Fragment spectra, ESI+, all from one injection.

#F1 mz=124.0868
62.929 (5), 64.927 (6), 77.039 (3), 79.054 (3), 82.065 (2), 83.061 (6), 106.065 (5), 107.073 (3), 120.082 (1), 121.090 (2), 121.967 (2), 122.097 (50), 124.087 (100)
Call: Tentative composition C6H10N3+. The call may need more than this one scan. RT 26.3 min.

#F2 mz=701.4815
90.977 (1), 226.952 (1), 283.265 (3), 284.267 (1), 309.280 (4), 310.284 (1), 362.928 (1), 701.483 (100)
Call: Tentatively CCCCCCCCC=CCCCCCCCC(=O)OCCOCCOCCOCCOCCOCCOCCOCCOCCO or a related isomer (C36H70O11, [M+Na]+). RT 26.1 min.
Peaks:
  m/z 283.265 C18H35O2+
  m/z 701.483 precursor

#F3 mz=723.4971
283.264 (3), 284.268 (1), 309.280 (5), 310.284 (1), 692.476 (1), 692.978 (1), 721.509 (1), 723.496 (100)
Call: Ranked ion formulas (unconfirmed): C41H72O8P+, score 0.18. RT 26.3 min.

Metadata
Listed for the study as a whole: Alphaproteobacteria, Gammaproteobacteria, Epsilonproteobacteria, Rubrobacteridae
Mass spectrometer: maXis
Sample: method: C18 reversed phase, positive ESI, maXis QToF; material: bacterial cells; extract: acetone extract of biomass
Data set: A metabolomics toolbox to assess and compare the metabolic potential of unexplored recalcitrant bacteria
